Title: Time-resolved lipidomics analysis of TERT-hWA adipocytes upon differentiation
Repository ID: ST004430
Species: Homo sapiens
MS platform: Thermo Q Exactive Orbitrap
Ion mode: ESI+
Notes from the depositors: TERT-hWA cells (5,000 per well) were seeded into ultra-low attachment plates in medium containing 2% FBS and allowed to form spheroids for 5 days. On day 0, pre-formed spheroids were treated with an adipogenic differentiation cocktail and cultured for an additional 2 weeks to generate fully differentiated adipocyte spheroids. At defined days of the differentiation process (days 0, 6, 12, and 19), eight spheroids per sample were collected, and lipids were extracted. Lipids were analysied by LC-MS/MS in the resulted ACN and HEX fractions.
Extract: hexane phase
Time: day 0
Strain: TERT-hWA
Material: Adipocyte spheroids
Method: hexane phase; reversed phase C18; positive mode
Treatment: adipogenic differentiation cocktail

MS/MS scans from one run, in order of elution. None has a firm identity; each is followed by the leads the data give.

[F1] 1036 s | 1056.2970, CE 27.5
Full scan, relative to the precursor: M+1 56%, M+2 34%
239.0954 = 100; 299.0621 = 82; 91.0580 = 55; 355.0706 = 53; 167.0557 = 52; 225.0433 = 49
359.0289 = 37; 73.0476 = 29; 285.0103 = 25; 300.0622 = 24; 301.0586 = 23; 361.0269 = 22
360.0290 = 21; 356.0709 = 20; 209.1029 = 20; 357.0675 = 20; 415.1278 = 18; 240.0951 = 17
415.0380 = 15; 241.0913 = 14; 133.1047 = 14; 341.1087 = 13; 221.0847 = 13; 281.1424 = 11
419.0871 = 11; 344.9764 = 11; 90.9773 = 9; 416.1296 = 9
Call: Reads as siloxane background ion. Confidence 0.95.

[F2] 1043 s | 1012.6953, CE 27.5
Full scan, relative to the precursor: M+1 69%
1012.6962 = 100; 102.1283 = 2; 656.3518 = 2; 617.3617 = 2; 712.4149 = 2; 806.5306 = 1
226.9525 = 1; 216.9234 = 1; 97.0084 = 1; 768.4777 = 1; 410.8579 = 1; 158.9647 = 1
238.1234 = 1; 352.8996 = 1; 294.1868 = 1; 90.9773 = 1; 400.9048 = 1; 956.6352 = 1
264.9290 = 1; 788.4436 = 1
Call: Precursor loses C4H8 to 956.6352. Low-mass fragments fit 102.1283 C6H16N+. Formula: undetermined. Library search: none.

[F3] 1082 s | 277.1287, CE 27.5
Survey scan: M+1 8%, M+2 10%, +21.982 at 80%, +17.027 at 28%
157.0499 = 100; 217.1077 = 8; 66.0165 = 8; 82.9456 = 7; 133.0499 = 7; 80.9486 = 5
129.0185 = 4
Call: [M+H]+ of C12H20O7, probably Triethyl citrate, CCOC(=O)CC(O)(CC(=O)OCC)C(=O)OCC. Likely class: Carboxylic acids and derivatives. Confidence 0.88.
Candidates for C12H20O7 [M+H]+, with the chance of each: 0.88 Triethyl citrate, CCOC(=O)CC(O)(CC(=O)OCC)C(=O)OCC; 0.12 not listed
Peak formulas, by exact mass: 129.0185 = C5H5O4+; 133.0499 = C5H9O4+; 157.0499 = C7H9O4+; 217.1077 = C10H17O5+

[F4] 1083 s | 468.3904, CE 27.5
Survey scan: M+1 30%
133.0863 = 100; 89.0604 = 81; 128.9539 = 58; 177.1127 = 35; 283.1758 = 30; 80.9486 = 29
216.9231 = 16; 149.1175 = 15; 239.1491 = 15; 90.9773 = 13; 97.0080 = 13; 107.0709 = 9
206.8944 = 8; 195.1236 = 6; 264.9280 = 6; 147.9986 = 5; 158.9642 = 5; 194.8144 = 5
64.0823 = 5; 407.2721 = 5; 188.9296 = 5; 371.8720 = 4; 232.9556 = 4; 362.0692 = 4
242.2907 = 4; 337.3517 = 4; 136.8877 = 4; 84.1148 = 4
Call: Ion C24H54NO7+, likely [M+NH4]+ of C24H50O7; structure open. Likely class: Organooxygen compounds. Confidence 0.79.
Candidates for C24H50O7 [M+NH4]+, with the chance of each: 0.28 Hexaethylene glycol monododecyl ether, CCCCCCCCCCCCOCCOCCOCCOCCOCCOCCO; 0.72 not listed
Peak formulas, by exact mass: 107.0709 = C4H11O3+; 149.1175 = C7H17O3+; 195.1236 = C8H19O5+; 239.1491 = C10H23O6+; 283.1758 = C12H27O7+

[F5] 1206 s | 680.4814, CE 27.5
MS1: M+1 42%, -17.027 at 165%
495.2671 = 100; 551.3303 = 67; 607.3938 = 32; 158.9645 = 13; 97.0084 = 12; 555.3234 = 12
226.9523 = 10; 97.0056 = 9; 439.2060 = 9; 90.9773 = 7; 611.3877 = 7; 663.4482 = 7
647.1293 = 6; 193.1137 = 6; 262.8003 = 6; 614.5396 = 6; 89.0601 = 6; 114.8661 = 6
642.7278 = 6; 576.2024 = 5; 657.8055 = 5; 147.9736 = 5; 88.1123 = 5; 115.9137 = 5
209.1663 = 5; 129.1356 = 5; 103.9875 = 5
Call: Tentatively Tris(2,4-di-tert-butylphenyl)phosphate, CC(C)(C)c1ccc(OP(=O)(Oc2ccc(C(C)(C)C)cc2C(C)(C)C)Oc2ccc(C(C)(C)C)cc2C(C)(C)C)c(C(C)(C)C)c1 (C42H63O4P, [M+NH4]+). Likely class: Organic phosphoric acids and derivatives. Confidence 0.61.
Candidates for C42H63O4P [M+NH4]+, with the chance of each: 0.61 Tris(2,4-di-tert-butylphenyl)phosphate, CC(C)(C)c1ccc(OP(=O)(Oc2ccc(C(C)(C)C)cc2C(C)(C)C)Oc2ccc(C(C)(C)C)cc2C(C)(C)C)c(C(C)(C)C)c1; 0.39 not listed
Peak formulas, by exact mass: 97.0056 = CH6O3P+; 495.2671 = C30H40O4P+; 551.3303 = C34H48O4P+; 607.3938 = C38H56O4P+

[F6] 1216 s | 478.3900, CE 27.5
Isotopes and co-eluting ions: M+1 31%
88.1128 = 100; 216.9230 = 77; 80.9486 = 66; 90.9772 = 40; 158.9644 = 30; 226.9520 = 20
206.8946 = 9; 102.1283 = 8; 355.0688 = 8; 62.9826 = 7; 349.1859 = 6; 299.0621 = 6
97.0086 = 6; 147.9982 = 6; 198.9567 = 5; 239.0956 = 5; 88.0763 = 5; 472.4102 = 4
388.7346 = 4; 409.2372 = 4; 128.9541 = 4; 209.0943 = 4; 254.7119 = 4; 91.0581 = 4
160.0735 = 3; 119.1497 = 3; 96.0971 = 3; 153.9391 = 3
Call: Low-mass fragments fit 102.1283 C6H16N+, 88.1128 C5H14N+. Formula: undetermined. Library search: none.

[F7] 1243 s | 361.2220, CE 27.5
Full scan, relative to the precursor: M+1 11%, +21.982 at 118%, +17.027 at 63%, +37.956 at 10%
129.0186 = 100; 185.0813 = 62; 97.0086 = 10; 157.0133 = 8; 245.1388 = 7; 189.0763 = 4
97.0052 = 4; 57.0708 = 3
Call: [M+H]+ of C18H32O7, probably Tributyl citrate, CCCCOC(=O)CC(O)(CC(=O)OCCCC)C(=O)OCCCC. Likely class: Carboxylic acids and derivatives. Confidence 0.82.
Candidates for C18H32O7 [M+H]+, with the chance of each: 0.82 Tributyl citrate, CCCCOC(=O)CC(O)(CC(=O)OCCCC)C(=O)OCCCC; 0.05 tris(2-methylpropyl) 2-hydroxypropane-1,2,3-tricarboxylate, CC(C)COC(=O)CC(O)(CC(=O)OCC(C)C)C(=O)OCC(C)C; 0.13 not listed
Peak formulas, by exact mass: 129.0186 = C5H5O4+; 157.0133 = C6H5O5+; 185.0813 = C9H13O4+; 189.0763 = C8H13O5+; 245.1388 = C12H21O5+

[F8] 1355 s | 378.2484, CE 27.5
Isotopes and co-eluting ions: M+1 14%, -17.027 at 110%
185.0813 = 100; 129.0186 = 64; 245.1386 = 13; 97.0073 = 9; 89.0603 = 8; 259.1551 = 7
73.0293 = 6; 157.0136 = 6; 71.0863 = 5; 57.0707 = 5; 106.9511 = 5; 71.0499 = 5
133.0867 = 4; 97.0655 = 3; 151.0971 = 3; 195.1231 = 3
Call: Tentatively Tributyl citrate, CCCCOC(=O)CC(O)(CC(=O)OCCCC)C(=O)OCCCC (C18H32O7, [M+NH4]+). Likely class: Carboxylic acids and derivatives. Confidence 0.70.
Candidates for C18H32O7 [M+NH4]+, with the chance of each: 0.70 Tributyl citrate, CCCCOC(=O)CC(O)(CC(=O)OCCCC)C(=O)OCCCC; 0.05 tris(2-methylpropyl) 2-hydroxypropane-1,2,3-tricarboxylate, CC(C)COC(=O)CC(O)(CC(=O)OCC(C)C)C(=O)OCC(C)C; 0.03 dibutyl 2-(1-butylperoxyethenyl)-2-hydroxybutanedioate, C=C(OOCCCC)C(O)(CC(=O)OCCCC)C(=O)OCCCC; 0.22 not listed
Peak formulas, by exact mass: 57.0707 = C4H9+; 71.0499 = C4H7O+; 71.0863 = C5H11+; 73.0293 = C3H5O2+; 89.0603 = C4H9O2+; 129.0186 = C5H5O4+; 133.0867 = C6H13O3+; 157.0136 = C6H5O5+; 185.0813 = C9H13O4+; 245.1386 = C12H21O5+; 259.1551 = C13H23O5+

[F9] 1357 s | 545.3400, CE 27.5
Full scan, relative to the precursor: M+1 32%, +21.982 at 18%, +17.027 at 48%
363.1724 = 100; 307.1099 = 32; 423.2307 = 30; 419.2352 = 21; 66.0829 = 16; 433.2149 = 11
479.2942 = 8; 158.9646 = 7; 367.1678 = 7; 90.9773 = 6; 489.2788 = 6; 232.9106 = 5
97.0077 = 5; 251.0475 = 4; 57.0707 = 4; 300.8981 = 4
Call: Ranked ion formulas (unconfirmed): C32H50O5P+ (score 0.47, explains 65%). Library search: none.

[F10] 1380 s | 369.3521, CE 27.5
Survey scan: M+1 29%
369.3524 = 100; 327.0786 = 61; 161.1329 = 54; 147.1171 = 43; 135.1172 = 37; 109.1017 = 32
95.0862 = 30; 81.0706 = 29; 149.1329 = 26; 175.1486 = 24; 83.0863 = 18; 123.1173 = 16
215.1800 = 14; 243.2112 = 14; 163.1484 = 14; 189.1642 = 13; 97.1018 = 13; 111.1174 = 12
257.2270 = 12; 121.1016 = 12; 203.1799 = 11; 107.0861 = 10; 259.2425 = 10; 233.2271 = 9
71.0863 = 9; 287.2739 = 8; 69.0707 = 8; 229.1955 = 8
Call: The ion is C27H45+. Likely class: Steroids and steroid derivatives. Confidence 1.00.
Peak formulas, by exact mass: 69.0707 = C5H9+; 71.0863 = C5H11+; 81.0706 = C6H9+; 83.0863 = C6H11+; 95.0862 = C7H11+; 97.1018 = C7H13+; 107.0861 = C8H11+; 109.1017 = C8H13+; 111.1174 = C8H15+; 121.1016 = C9H13+; 123.1173 = C9H15+; 135.1172 = C10H15+; 147.1171 = C11H15+; 149.1329 = C11H17+; 161.1329 = C12H17+; 163.1484 = C12H19+; 175.1486 = C13H19+; 189.1642 = C14H21+; 203.1799 = C15H23+; 215.1800 = C16H23+; 229.1955 = C17H25+; 233.2271 = C17H29+; 243.2112 = C18H27+; 257.2270 = C19H29+; 259.2425 = C19H31+; 287.2739 = C21H35+; 369.3524 = C27H45+ precursor

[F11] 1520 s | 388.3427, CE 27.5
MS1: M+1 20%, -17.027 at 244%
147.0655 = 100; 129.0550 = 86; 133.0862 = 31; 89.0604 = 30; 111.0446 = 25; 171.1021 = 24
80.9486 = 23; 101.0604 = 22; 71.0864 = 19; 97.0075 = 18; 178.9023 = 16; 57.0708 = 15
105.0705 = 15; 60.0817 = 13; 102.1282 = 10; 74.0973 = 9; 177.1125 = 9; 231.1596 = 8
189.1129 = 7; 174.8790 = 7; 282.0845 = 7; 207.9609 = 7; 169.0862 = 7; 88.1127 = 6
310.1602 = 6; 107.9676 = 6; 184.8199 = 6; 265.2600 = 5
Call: [M+NH4]+ of C22H42O4, probably Di(2-ethylhexyl) adipate, CCCCC(CC)COC(=O)CCCCC(=O)OCC(CC)CCCC. Likely class: Fatty Acyls. Confidence 0.86.
Candidates for C22H42O4 [M+NH4]+, with the chance of each: 0.86 Di(2-ethylhexyl) adipate, CCCCC(CC)COC(=O)CCCCC(=O)OCC(CC)CCCC; 0.14 not listed
Peak formulas, by exact mass: 57.0708 = C4H9+; 71.0864 = C5H11+; 101.0604 = C5H9O2+; 105.0705 = C8H9+; 111.0446 = C6H7O2+; 129.0550 = C6H9O3+; 147.0655 = C6H11O4+; 169.0862 = C9H13O3+; 171.1021 = C9H15O3+; 189.1129 = C9H17O4+; 231.1596 = C12H23O4+

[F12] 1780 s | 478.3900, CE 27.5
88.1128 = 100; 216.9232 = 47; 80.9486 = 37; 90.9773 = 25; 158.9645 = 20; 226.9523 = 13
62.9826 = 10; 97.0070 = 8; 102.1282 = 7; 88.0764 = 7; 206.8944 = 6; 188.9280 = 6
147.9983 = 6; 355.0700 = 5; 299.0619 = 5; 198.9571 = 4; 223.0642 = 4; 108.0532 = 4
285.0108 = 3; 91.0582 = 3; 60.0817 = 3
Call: Low-mass fragments fit 102.1282 C6H16N+, 88.1128 C5H14N+, 88.0764 C4H10NO+. Formula: undetermined. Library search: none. The spectrum may be mixed.

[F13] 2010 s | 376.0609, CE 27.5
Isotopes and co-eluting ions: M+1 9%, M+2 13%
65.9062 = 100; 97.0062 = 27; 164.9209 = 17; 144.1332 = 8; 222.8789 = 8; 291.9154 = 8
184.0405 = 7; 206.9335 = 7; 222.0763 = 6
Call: Reads as inorganic or metal-containing ion. Confidence 0.65.
